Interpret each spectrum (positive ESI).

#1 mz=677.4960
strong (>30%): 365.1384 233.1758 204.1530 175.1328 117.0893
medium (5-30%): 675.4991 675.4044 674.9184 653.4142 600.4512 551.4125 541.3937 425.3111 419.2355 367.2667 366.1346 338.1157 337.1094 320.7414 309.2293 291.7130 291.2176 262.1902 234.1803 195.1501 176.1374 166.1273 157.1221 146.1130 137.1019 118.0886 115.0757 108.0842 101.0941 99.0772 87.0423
Tentative composition C40H69O8+. This scan alone may not settle the call. tR 8.0 min.

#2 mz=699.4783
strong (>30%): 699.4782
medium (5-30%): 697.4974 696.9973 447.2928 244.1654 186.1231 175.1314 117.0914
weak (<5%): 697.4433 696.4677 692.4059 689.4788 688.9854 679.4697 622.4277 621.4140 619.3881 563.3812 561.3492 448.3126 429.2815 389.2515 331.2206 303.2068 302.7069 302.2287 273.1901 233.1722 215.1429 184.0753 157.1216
Tentative composition C40H68NaO8+. This ion alone may not settle the call. tR 8.0 min.

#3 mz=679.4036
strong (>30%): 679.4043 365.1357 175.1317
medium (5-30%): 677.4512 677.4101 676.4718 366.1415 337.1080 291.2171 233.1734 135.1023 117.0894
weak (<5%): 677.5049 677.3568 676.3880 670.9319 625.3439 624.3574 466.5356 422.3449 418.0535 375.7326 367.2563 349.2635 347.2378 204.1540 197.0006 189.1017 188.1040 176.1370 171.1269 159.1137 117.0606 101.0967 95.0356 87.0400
Tentative composition C37H59O11+. This scan alone may not settle the call. tR 8.0 min.

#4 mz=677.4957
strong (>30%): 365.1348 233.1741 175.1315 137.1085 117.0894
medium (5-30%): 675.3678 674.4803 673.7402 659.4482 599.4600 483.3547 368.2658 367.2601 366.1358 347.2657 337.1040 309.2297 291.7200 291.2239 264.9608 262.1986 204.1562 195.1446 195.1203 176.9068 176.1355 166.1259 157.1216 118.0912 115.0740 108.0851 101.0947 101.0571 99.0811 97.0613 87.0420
Tentative composition C40H69O8+. This scan alone may not settle the call. tR 8.1 min.

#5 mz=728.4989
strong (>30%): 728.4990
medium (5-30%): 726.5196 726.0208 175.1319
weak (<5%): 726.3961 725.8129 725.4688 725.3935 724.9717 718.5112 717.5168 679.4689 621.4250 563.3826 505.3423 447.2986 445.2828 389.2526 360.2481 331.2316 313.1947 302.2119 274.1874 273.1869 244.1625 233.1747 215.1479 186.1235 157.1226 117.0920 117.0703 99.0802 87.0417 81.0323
Small ions: 157.1226 C9H17O2+, 117.0703 C9H9+. tR 8.2 min.

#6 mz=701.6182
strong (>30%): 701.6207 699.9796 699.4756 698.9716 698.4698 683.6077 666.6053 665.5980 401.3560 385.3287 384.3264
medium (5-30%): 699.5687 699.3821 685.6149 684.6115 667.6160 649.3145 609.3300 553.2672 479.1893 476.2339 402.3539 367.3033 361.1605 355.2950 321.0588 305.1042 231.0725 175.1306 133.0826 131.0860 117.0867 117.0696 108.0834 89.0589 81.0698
Tentative composition C44H81N2O4+. tR 8.2 min.

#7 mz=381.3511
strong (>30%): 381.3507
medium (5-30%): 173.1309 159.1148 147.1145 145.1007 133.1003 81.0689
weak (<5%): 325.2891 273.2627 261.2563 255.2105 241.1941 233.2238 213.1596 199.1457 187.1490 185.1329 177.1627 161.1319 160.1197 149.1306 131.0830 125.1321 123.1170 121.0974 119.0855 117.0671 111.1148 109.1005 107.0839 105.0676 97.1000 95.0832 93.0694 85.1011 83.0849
The ion is C28H45+. tR 8.1 min.
Assigned peaks: 81.0689 C6H9+; 83.0849 C6H11+; 85.1011 C6H13+; 93.0694 C7H9+; 109.1005 C8H13+; 119.0855 C9H11+; 123.1170 C9H15+; 125.1321 C9H17+; 133.1003 C10H13+; 145.1007 C11H13+; 161.1319 C12H17+; 177.1627 C13H21+; 185.1329 C14H17+ loss of C14H28; 241.1941 C18H25+ loss of C10H20; 255.2105 C19H27+ loss of C9H18; 261.2563 C19H33+ loss of C9H12; 325.2891 C24H37+ loss of C4H8; 381.3507 C28H45+ (precursor)

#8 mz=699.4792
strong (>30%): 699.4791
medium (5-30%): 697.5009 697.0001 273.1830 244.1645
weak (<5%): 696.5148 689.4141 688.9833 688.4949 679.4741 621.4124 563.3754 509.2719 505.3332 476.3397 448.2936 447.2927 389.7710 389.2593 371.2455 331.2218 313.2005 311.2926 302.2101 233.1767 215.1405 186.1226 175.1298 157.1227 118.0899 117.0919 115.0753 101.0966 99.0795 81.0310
Tentative composition C40H68NaO8+. This ion alone may not settle the call. tR 8.0 min.

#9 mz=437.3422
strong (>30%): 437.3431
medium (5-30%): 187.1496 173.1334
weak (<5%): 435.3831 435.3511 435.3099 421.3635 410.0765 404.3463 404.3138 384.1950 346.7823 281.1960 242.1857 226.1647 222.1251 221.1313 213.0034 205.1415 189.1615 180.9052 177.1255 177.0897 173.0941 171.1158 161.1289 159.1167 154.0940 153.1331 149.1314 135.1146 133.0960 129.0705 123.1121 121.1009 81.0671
Tentative composition C30H45O2+. tR 8.0 min.

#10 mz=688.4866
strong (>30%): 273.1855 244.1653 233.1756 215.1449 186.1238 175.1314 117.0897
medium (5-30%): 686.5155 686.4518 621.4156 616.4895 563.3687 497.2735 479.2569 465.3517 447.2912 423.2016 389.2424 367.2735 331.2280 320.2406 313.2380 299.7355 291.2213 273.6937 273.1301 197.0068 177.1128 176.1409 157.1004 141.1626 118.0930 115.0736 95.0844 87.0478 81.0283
Small ions: 157.1004 C12H13+, 141.1626 C10H21+. tR 8.0 min.

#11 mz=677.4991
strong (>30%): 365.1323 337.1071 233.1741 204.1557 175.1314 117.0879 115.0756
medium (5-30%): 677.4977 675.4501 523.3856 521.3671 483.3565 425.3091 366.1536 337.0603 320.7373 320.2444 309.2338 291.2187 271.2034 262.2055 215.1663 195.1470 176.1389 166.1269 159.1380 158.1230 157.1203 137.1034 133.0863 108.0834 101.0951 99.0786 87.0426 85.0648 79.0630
Tentative composition C40H69O8+. This scan alone may not settle the call. tR 8.0 min.

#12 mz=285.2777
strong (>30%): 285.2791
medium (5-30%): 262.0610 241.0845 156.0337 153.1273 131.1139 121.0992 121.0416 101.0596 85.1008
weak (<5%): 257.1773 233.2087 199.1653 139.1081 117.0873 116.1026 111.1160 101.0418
Tentative composition C18H37O2+. This scan alone may not settle the call. tR 8.1 min.

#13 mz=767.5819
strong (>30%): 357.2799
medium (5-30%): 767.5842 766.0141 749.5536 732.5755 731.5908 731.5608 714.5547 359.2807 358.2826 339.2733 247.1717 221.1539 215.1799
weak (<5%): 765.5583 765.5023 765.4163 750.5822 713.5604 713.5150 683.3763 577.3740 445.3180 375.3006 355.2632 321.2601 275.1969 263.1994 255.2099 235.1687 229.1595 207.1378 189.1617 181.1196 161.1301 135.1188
[M+H]+ of C48H78O7; a weak lead is CC(CCC(=O)OC1CCC2(C)C(CCC3C2CC(O)C2(C)C(C(C)CCC(=O)O)CCC32)C1)C1CCC2C3CCC4CC(O)CCC4(C)C3CC(O)C12C or something close to it. Likely class: Steroids and steroid derivatives. tR 8.1 min.
Chance of each structure for C48H78O7 [M+H]+: CC(CCC(=O)OC1CCC2(C)C(C1)CC(O)C1C2CCC2(C)C(C(C)CCC(=O)O)CCC12)C1CCC2C3C(O)CC4CC(O)CCC4(C)C3CCC12C 0.12; CC(CCC(=O)OC1CCC2(C)C(CCC3C2CC(O)C2(C)C(C(C)CCC(=O)O)CCC32)C1)C1CCC2C3CCC4CC(O)CCC4(C)C3CC(O)C12C 0.08; CC(CCC(=O)O)C1CCC2C3C(O)CC4CC(OC(=O)CCC(C)C5CCC6C7CCC8CC(O)CCC8(C)C7CC(O)C56C)CCC4(C)C3CCC12C 0.03; CC(CCC(=O)OC1CCC2(C)C(C1)CC(O)C1C2CCC2(C)C(C(C)CCC(=O)O)CCC12)C1CCC2C3CC(O)C4CC(O)CCC4(C)C3CCC12C 0.03; CC(CCC(=O)OC1CC2CC(O)CCC2(C)C2CCC3(C)C(C(C)CCC(=O)O)CCC3C12)C1CCC2C3C(O)CC4CC(O)CCC4(C)C3CCC12C 0.03; not listed 0.71
Assigned peaks: 215.1799 C16H23+; 221.1539 C14H21O2+; 255.2099 C19H27+; 357.2799 C24H37O2+; 359.2807 C20H39O5+; 731.5608 C48H75O5+ loss of 2 H2O; 767.5842 C48H79O7+ (precursor)

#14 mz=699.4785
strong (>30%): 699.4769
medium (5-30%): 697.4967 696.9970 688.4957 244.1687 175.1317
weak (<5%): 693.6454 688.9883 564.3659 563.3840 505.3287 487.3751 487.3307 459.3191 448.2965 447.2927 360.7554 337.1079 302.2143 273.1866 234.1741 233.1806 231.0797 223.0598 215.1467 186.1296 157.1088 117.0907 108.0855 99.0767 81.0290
Tentative composition C40H68NaO8+. This ion alone may not settle the call. tR 8.0 min.

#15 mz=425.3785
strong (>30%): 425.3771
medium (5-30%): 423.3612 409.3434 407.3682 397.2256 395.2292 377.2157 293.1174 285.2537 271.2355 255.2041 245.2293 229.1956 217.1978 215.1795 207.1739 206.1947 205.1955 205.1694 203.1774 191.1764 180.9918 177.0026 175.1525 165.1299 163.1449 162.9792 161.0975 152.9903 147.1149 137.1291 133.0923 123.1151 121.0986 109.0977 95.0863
The ion is C30H49O+. tR 8.1 min.

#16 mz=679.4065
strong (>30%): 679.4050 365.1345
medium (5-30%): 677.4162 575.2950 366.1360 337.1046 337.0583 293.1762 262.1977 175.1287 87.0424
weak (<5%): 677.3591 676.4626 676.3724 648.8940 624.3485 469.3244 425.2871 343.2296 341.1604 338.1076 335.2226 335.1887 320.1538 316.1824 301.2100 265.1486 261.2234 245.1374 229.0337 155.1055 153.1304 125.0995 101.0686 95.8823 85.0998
Tentative composition C37H59O11+. This scan alone may not settle the call. tR 7.9 min.

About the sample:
Source: Homo sapiens
Acquired on: maXis
Preparation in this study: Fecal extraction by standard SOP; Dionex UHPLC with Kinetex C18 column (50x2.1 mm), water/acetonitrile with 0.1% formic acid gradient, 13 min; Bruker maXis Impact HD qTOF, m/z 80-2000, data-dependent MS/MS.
This injection: material: feces
Study: Danone fermentation study
Tags: fecal, fermentation, fermented foods
